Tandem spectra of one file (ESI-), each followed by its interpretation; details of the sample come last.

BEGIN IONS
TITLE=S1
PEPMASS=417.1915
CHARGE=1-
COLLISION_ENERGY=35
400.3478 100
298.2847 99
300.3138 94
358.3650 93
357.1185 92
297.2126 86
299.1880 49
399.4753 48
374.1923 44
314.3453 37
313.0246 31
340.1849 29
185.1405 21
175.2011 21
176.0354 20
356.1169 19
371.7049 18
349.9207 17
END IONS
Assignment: Ion formula C23H29O7-; adduct and structure open. A better scan would help confirm this. Much of the strong signal is not assigned to this ion. RT = 5383 s

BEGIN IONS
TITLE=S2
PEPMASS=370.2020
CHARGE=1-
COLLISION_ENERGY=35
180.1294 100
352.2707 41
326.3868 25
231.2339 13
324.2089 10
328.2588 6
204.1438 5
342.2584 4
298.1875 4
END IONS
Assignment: Best ion formula, uncertain: C22H28NO4-. A better scan would help confirm this. Much of the strong signal is not assigned to this ion. RT = 5380 s

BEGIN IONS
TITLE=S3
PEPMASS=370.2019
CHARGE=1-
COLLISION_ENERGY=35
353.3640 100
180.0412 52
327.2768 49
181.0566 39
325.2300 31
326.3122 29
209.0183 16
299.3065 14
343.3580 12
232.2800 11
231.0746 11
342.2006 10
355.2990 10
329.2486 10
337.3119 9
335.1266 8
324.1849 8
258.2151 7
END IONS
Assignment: Best ion formula, uncertain: C22H28NO4-. A better scan would help confirm this. Much of the strong signal is not assigned to this ion. RT = 5389 s

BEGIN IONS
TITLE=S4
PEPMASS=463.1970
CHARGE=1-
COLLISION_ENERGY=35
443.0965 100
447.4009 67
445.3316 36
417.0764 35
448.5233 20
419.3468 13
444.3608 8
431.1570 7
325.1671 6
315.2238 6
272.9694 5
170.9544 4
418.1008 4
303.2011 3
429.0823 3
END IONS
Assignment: Best ion formula, uncertain: C24H31O9-. This ion alone may not settle the call. Much of the strong signal is not assigned to this ion. RT = 5377 s

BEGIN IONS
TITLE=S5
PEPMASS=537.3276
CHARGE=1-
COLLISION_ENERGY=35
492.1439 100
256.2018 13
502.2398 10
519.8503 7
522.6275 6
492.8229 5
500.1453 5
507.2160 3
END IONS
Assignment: Best ion formula, uncertain: C26H49O11-. A better scan would help confirm this. Much of the strong signal is not assigned to this ion. RT = 5395 s

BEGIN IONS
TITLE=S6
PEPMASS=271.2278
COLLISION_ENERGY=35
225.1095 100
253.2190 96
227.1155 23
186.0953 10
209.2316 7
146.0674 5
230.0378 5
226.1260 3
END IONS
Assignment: Best ion formula, uncertain: C16H31O3-. Much of the strong signal is not assigned to this ion. RT = 5414 s

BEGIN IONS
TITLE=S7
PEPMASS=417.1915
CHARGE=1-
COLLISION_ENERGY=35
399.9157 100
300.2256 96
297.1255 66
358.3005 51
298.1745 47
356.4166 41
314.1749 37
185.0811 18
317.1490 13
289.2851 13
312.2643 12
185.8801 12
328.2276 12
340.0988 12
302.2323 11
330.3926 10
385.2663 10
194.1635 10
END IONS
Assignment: Best ion formula, uncertain: C23H29O7-. Much of the strong signal is not assigned to this ion. RT = 5388 s

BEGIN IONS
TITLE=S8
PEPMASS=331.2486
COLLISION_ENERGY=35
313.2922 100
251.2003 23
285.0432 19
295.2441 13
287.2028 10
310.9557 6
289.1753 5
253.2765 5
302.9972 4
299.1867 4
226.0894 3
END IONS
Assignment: Best ion formula, uncertain: C18H35O5-. This ion alone may not settle the call. Much of the strong signal is not assigned to this ion. RT = 5418 s

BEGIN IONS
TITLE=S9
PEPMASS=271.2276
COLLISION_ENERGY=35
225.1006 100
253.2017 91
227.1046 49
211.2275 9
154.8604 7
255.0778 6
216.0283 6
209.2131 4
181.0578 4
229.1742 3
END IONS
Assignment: Best ion formula, uncertain: C16H31O3-. Much of the strong signal is not assigned to this ion. RT = 5416 s

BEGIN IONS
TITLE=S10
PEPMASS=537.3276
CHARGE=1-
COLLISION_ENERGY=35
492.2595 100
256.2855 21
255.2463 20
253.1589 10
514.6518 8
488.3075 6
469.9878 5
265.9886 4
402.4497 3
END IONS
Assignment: Best ion formula, uncertain: C26H49O11-. A better scan would help confirm this. RT = 5392 s

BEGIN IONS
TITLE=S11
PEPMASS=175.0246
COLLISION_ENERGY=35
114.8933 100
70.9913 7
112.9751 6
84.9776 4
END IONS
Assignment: Best ion formula, uncertain: C6H7O6-. A better scan would help confirm this. Much of the strong signal is not assigned to this ion. RT = 5385 s

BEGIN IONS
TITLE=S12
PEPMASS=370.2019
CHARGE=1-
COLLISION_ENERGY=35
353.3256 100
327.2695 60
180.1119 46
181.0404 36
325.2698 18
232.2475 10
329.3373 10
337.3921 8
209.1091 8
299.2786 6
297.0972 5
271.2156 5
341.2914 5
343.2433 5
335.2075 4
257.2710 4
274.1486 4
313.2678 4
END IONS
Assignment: Best ion formula, uncertain: C22H28NO4-. A better scan would help confirm this. Much of the strong signal is not assigned to this ion. RT = 5385 s

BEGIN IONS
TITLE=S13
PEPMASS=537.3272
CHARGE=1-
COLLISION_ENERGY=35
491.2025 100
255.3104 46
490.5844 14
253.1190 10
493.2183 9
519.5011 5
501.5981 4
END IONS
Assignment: Best ion formula, uncertain: C26H49O11-. A better scan would help confirm this. Much of the strong signal is not assigned to this ion. RT = 5382 s

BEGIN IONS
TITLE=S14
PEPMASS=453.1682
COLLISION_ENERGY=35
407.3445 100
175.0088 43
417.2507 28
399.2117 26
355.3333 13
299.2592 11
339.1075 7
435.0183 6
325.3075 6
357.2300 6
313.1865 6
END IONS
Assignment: Best ion formula, uncertain: C23H30ClO7-. This ion alone may not settle the call. Much of the strong signal is not assigned to this ion. RT = 5366 s

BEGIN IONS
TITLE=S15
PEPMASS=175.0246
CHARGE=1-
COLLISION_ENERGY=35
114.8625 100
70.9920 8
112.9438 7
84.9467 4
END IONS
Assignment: Best ion formula, uncertain: C6H7O6-. Much of the strong signal is not assigned to this ion. RT = 5380 s

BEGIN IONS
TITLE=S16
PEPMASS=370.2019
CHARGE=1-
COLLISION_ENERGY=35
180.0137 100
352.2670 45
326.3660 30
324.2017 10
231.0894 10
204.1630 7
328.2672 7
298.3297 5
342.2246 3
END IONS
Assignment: Best ion formula, uncertain: C22H28NO4-. A better scan would help confirm this. Much of the strong signal is not assigned to this ion. RT = 5382 s

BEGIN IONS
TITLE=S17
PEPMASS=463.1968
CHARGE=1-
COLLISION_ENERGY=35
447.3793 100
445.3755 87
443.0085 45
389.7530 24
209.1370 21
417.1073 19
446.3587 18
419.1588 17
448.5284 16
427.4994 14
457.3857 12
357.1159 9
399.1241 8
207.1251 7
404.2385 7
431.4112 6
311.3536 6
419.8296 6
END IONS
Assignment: Best ion formula, uncertain: C24H31O9-. This ion alone may not settle the call. Much of the strong signal is not assigned to this ion. RT = 5372 s

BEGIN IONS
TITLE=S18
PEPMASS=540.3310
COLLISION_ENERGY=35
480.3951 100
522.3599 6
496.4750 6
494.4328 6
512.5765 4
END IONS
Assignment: Best ion formula, uncertain: C25H51NO9P-. A better scan would help confirm this. Much of the strong signal is not assigned to this ion. RT = 5361 s

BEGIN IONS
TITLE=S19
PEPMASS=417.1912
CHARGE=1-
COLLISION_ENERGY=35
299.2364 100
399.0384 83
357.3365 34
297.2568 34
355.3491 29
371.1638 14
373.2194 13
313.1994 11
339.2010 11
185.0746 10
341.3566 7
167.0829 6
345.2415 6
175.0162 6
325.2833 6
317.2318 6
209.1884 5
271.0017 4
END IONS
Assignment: Best ion formula, uncertain: C23H29O7-. A better scan would help confirm this. Much of the strong signal is not assigned to this ion. RT = 5369 s

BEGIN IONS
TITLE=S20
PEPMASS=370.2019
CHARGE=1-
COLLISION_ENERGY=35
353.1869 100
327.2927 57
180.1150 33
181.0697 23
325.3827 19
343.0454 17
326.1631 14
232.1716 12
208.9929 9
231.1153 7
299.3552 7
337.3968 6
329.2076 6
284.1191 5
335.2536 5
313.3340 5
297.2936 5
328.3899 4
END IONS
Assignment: Best ion formula, uncertain: C22H28NO4-. Much of the strong signal is not assigned to this ion. RT = 5387 s

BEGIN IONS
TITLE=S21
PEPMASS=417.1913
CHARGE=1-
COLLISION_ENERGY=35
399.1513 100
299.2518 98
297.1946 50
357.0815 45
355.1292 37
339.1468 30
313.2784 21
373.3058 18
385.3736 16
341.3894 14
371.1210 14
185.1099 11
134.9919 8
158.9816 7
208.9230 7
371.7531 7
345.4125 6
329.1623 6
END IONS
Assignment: Best ion formula, uncertain: C23H29O7-. A better scan would help confirm this. Much of the strong signal is not assigned to this ion. RT = 5366 s

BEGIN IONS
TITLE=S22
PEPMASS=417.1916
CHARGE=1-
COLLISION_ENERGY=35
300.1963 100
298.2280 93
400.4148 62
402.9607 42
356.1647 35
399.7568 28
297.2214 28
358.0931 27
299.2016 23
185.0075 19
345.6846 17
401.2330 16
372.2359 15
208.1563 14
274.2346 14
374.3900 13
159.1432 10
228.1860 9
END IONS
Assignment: Ion formula C23H29O7-; adduct and structure open. A better scan would help confirm this. Much of the strong signal is not assigned to this ion. RT = 5391 s

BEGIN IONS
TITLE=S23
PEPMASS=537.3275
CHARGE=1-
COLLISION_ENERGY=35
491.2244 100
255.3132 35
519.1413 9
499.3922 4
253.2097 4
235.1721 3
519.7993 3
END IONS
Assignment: Best ion formula, uncertain: C26H49O11-. A better scan would help confirm this. Much of the strong signal is not assigned to this ion. RT = 5384 s

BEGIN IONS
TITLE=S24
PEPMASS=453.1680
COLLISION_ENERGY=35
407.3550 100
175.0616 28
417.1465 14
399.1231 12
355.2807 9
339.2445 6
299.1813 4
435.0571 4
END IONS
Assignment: Best ion formula, uncertain: C23H30ClO7-. This ion alone may not settle the call. Much of the strong signal is not assigned to this ion. RT = 5363 s

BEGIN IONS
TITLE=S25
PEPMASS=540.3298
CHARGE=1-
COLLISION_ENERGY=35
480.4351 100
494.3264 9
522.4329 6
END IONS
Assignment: Best ion formula, uncertain: C25H51NO9P-. Much of the strong signal is not assigned to this ion. RT = 5367 s

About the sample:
Listed for the study as a whole: Petroselinum crispum, blank sample
MS platform: LTQ-FT (Thermo Fisher Scientific)
This injection: organism: Petroselinum crispum; tissue: root; treatment: cultivation shelf grown, 34S labeled
Data set: LC-MS analysis of parsley
